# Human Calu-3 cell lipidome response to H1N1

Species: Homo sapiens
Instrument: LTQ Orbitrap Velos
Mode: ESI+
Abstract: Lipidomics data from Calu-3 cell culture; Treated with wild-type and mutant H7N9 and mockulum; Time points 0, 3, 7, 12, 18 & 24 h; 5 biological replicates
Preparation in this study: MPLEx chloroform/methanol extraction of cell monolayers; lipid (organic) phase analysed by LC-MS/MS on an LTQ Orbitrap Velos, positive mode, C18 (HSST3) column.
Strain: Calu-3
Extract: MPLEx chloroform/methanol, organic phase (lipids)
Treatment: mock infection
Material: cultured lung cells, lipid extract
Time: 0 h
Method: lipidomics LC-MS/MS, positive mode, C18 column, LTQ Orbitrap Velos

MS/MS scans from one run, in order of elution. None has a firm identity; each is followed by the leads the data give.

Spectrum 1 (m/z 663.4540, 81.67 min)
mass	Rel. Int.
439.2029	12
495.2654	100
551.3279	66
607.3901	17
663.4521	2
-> [M+H]+ of C42H63O4P, probably Tris(2,4-di-tert-butylphenyl)phosphate, CC(C)(C)c1ccc(OP(=O)(Oc2ccc(C(C)(C)C)cc2C(C)(C)C)Oc2ccc(C(C)(C)C)cc2C(C)(C)C)c(C(C)(C)C)c1. Class: Organic phosphoric acids and derivatives.
Peak assignments: 439.2029 C26H32O4P+ | 495.2654 C30H40O4P+ | 551.3279 C34H48O4P+ | 607.3901 C38H56O4P+ (C4H8 lost) | 663.4521 precursor
Possible structures for C42H63O4P [M+H]+ (probability): 0.80 Tris(2,4-di-tert-butylphenyl)phosphate, CC(C)(C)c1ccc(OP(=O)(Oc2ccc(C(C)(C)C)cc2C(C)(C)C)Oc2ccc(C(C)(C)C)cc2C(C)(C)C)c(C(C)(C)C)c1 | 0.04 tris(3,5-ditert-butylphenyl) phosphate, CC(C)(C)c1cc(OP(=O)(Oc2cc(C(C)(C)C)cc(C(C)(C)C)c2)Oc2cc(C(C)(C)C)cc(C(C)(C)C)c2)cc(C(C)(C)C)c1 | 0.16 other

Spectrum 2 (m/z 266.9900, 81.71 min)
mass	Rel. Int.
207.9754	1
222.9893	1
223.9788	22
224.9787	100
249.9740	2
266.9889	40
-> Reads as inorganic or metal-containing ion.

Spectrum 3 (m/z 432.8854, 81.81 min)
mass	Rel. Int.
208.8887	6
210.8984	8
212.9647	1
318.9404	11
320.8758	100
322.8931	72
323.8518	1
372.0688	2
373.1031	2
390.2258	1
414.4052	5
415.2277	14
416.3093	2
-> Reads as inorganic or metal-containing ion. A better scan would help confirm this.

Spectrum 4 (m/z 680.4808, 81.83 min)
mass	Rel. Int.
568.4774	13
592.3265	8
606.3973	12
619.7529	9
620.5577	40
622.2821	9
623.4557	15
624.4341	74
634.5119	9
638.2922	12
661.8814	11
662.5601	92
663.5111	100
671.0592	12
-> Tentative composition C42H67NO4P+. Another ion of the same compound would help confirm this.

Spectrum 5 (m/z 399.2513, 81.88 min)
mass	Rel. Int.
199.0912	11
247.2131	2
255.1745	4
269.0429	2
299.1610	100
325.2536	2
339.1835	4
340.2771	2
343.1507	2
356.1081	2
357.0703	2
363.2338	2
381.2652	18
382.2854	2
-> [M+H]+ of C18H39O7P, probably Tri(butoxyethyl)phosphate, CCCCOCCOP(=O)(OCCOCCCC)OCCOCCCC. Class: Organic phosphoric acids and derivatives. A better scan would help confirm this.
Peak assignments: 299.1610 C12H28O6P+ from *OP(=O)(OCCOCCCC)OCCOCCCC
Possible structures for C18H39O7P [M+H]+ (probability): 0.85 Tri(butoxyethyl)phosphate, CCCCOCCOP(=O)(OCCOCCCC)OCCOCCCC | 0.15 other

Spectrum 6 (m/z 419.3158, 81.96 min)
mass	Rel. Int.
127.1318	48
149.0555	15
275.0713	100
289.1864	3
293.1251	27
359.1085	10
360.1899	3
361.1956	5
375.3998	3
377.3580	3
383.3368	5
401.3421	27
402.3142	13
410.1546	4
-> Tentative composition C26H43O4+. Much of the strong signal is not assigned to this ion.

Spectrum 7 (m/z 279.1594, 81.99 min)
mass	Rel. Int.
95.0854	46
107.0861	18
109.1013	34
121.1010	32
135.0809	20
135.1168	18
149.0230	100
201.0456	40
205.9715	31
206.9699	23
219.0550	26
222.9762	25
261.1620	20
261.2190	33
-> Ion C16H23O4+, likely [M+H]+ of C16H22O4; structure open. Class: Benzene and substituted derivatives.
Peak assignments: 95.0854 C7H11+ | 107.0861 C8H11+ | 109.1013 C8H13+ | 121.1010 C9H13+ | 135.0809 C9H11O+ | 135.1168 C10H15+ | 149.0230 C8H5O3+
Possible structures for C16H22O4 [M+H]+ (probability): 0.30 Dibutyl phthalate, CCCCOC(=O)c1ccccc1C(=O)OCCCC | 0.07 Diisobutyl phthalate, CC(C)COC(=O)c1ccccc1C(=O)OCC(C)C | 0.63 other

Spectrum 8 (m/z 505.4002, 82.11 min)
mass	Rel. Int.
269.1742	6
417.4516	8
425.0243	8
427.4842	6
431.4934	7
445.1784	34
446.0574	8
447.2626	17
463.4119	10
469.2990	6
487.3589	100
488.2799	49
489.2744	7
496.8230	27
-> Tentative composition C30H53N2O4+. A better scan would help confirm this. Much of the strong signal is not assigned to this ion.

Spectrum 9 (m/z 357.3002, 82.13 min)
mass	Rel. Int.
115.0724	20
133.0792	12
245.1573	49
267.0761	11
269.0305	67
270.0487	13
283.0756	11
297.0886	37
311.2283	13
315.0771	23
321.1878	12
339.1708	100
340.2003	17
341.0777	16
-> Tentative composition C21H41O4+. A better scan would help confirm this. Much of the strong signal is not assigned to this ion.

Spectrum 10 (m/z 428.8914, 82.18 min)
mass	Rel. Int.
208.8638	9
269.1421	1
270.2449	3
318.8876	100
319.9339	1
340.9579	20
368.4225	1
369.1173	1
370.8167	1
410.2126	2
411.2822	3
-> Composition C9H16Cl6O4P+; not identified further. A better scan would help confirm this.

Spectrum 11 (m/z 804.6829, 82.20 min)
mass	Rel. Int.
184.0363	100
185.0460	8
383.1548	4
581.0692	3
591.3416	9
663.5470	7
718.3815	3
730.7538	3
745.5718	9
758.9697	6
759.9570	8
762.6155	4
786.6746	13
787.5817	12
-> Tentative composition C46H95NO7P+. A better scan would help confirm this.
Peak assignments: 184.0363 C4H11NO5P+ | 786.6746 C46H93NO6P+ (H2O lost)

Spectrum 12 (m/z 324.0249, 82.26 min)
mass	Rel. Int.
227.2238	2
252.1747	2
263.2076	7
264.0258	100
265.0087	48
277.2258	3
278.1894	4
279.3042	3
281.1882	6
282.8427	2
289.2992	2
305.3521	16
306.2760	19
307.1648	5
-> Reads as inorganic or metal-containing ion. A better scan would help confirm this.

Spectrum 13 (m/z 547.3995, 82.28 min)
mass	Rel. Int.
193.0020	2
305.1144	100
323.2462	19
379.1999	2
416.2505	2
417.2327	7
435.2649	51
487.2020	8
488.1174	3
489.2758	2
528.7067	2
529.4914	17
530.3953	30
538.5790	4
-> Composition C33H55O6+; not identified further. A better scan would help confirm this. Much of the strong signal is not assigned to this ion.

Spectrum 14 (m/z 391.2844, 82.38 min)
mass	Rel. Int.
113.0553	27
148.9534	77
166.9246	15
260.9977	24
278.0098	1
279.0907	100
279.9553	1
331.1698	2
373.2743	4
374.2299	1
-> Tentative composition C24H39O4+. A better scan would help confirm this. Much of the strong signal is not assigned to this ion.

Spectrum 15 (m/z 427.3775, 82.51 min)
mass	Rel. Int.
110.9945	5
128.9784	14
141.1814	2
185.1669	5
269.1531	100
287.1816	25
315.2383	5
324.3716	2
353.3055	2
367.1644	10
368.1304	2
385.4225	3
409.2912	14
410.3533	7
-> Composition C26H51O4+; not identified further. A better scan would help confirm this. Much of the strong signal is not assigned to this ion.
